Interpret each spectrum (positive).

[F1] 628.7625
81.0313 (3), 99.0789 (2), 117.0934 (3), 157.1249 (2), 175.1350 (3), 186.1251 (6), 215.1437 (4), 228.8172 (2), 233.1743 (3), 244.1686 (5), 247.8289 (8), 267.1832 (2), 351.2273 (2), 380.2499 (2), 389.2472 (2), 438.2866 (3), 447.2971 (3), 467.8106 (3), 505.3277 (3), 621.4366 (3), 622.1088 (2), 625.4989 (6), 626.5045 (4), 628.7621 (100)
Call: Reads as inorganic or metal-containing ion. This scan alone may not settle the call. Estimated probability 0.78. RT 572 s.

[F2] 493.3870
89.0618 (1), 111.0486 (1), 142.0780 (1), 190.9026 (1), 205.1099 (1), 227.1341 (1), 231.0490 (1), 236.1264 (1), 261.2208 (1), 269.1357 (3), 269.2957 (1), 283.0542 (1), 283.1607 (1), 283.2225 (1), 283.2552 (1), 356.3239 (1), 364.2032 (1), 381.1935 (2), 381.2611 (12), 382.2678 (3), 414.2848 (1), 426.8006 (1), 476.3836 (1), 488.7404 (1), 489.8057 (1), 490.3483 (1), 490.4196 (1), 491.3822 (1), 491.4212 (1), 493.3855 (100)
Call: Ion C28H54NaO5+, likely [M+Na]+ of C28H54O5; structure open. This scan alone may not settle the call. Estimated probability 0.76. RT 570 s.
Peak formulas, by exact mass: 261.2208 C18H29O+; 269.1357 C12H22NaO5+; 283.2225 C15H32NaO3+; 381.2611 C20H38NaO5+; 493.3855 precursor
Chance of each structure for C28H54O5 [M+Na]+: 2-ethylhexyl 6-[6-(2-ethylhexoxy)-6-oxohexoxy]hexanoate, CCCCC(CC)COC(=O)CCCCCOCCCCCC(=O)OCC(CC)CCCC 0.17; none of these 0.83

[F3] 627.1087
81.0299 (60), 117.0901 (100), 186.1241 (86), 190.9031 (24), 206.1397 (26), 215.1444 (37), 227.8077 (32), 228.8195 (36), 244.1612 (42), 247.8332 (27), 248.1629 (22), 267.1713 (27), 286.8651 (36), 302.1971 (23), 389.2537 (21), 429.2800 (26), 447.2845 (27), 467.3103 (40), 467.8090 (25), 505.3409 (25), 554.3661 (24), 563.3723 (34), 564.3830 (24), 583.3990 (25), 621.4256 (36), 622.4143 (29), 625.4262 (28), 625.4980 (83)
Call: Tentative composition C20H29N4O15P2+. Some main peaks are unassigned, so the spectrum may be mixed. RT 571 s.

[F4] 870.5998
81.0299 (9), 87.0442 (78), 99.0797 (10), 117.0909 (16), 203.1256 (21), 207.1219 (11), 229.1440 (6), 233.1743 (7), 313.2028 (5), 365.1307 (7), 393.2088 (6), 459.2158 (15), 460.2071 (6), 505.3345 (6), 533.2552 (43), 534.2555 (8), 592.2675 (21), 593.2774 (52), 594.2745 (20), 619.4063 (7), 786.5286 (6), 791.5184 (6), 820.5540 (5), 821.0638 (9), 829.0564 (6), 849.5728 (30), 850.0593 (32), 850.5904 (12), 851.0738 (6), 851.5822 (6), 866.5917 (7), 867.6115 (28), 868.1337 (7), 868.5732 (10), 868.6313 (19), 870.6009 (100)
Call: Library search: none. No confident formula. Losses from the precursor: HF to 850.5904. By mass alone: 87.0442 C4H7O2+. RT 561 s.

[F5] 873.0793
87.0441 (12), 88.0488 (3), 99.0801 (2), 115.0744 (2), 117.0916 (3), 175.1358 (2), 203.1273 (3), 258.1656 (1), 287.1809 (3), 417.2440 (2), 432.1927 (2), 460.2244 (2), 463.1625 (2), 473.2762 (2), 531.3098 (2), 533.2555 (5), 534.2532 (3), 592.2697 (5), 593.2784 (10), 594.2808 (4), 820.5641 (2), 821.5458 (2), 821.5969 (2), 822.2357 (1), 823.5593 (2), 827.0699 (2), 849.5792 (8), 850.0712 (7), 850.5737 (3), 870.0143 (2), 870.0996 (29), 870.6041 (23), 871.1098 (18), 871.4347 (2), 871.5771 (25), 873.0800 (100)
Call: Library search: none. No confident formula. By mass alone: 117.0916 C6H13O2+, 87.0441 C4H7O2+. RT 562 s.

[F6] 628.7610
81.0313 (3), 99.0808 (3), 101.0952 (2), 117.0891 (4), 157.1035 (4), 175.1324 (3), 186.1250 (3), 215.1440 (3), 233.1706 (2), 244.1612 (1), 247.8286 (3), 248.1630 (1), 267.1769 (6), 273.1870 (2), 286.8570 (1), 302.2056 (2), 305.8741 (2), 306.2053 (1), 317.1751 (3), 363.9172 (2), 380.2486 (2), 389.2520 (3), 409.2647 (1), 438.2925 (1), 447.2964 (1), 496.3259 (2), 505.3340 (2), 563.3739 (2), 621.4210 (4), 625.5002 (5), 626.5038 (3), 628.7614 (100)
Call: Reads as inorganic or metal-containing ion. This scan alone may not settle the call. Estimated probability 0.75. RT 573 s.

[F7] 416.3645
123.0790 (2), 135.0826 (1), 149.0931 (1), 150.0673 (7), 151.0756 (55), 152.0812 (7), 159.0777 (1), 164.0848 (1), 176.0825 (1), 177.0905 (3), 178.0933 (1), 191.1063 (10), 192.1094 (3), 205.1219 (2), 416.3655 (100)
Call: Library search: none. Formula candidates: C24H51NO2P+, score 0.09. RT 565 s.

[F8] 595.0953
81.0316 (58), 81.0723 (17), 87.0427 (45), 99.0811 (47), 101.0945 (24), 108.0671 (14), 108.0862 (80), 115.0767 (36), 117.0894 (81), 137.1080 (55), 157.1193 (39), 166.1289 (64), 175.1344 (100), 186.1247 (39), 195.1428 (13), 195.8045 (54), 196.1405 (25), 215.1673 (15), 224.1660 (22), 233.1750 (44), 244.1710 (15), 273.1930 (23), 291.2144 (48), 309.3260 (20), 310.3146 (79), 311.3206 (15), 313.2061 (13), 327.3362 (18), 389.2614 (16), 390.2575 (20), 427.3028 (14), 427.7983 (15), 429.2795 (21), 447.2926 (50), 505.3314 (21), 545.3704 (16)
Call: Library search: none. No confident formula. By mass alone: 137.1080 C8H13N2+, 99.0811 C6H11O+. RT 563 s.

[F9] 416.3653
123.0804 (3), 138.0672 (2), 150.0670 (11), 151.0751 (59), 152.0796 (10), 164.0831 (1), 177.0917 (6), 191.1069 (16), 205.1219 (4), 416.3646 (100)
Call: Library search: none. Formula candidates: C24H51NO2P+, score 0.10. RT 564 s.

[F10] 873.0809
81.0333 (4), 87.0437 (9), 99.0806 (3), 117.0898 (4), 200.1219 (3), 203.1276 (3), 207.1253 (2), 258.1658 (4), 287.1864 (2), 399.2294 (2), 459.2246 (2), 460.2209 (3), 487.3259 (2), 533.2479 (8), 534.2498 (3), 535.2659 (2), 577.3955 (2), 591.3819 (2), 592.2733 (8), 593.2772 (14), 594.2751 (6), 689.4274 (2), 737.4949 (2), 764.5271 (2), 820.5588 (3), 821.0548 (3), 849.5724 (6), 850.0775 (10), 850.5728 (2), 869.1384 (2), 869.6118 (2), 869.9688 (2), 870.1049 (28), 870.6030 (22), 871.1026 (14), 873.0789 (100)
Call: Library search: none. No confident formula. By mass alone: 99.0806 C6H11O+, 87.0437 C4H7O2+. RT 563 s.

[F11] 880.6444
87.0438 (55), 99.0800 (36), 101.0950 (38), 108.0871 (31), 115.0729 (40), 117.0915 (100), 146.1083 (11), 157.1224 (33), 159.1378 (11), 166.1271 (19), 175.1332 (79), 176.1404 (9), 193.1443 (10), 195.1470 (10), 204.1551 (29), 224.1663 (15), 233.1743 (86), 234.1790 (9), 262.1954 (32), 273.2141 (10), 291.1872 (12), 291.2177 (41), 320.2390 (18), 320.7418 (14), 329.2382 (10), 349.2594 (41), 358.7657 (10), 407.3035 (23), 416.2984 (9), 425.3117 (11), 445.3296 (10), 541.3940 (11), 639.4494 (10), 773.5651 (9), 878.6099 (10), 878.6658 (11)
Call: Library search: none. No confident formula. By mass alone: 157.1224 C9H17O2+, 117.0915 C6H13O2+, 87.0438 C4H7O2+. RT 562 s.

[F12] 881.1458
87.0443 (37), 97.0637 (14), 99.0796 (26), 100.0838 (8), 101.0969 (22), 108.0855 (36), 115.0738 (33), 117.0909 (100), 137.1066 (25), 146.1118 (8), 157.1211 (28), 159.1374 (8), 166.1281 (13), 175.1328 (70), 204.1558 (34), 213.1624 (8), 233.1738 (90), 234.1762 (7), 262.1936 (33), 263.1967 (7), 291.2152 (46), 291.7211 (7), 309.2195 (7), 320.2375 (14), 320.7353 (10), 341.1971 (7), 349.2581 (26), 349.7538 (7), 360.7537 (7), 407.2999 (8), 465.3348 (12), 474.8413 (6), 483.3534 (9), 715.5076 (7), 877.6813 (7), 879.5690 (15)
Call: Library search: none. No confident formula. By mass alone: 137.1066 C8H13N2+, 87.0443 C4H7O2+. RT 561 s.

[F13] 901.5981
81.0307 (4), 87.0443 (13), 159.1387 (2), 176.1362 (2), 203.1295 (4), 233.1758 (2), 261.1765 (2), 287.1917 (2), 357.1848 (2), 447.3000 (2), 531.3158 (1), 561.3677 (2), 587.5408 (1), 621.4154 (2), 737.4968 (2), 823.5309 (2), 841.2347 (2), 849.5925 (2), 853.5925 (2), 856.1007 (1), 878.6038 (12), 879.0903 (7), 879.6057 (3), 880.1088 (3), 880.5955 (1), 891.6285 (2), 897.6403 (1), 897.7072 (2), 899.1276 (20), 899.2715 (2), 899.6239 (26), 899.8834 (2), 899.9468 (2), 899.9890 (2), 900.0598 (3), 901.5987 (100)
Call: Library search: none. No confident formula. By mass alone: 159.1387 C9H19O2+, 87.0443 C4H7O2+. RT 570 s.

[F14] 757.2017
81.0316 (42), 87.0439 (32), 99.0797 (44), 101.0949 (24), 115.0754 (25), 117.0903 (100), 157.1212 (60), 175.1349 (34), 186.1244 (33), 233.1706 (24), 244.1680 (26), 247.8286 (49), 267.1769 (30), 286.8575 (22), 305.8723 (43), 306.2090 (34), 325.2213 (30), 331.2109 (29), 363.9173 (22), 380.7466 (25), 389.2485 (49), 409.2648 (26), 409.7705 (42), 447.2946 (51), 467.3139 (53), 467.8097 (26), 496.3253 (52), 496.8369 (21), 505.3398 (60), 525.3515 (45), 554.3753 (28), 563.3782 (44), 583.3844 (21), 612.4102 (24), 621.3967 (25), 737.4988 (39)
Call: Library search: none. No confident formula. By mass alone: 115.0754 C6H11O2+, 87.0439 C4H7O2+. RT 565 s.

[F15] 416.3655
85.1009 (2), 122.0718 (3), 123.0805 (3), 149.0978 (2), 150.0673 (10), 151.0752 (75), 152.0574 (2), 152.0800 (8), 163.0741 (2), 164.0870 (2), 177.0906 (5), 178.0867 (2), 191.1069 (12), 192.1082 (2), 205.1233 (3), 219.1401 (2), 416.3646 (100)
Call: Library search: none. Formula candidates: C24H51NO2P+, score 0.10. RT 563 s.

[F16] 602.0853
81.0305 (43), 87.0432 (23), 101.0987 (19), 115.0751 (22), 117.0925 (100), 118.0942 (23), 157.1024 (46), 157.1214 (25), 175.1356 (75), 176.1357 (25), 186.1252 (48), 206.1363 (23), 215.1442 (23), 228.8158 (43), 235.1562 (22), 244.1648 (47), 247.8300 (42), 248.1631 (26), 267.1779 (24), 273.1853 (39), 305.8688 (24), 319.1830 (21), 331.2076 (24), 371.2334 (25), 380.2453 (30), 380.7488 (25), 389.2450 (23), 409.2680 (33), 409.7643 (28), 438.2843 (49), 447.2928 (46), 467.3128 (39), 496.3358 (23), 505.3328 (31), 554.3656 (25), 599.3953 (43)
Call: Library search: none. No confident formula. By mass alone: 87.0432 C4H7O2+. RT 562 s.

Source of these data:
Sample origin: Homo sapiens
MS platform: maXis
Sample: material: feces
Project: Danone fermentation study
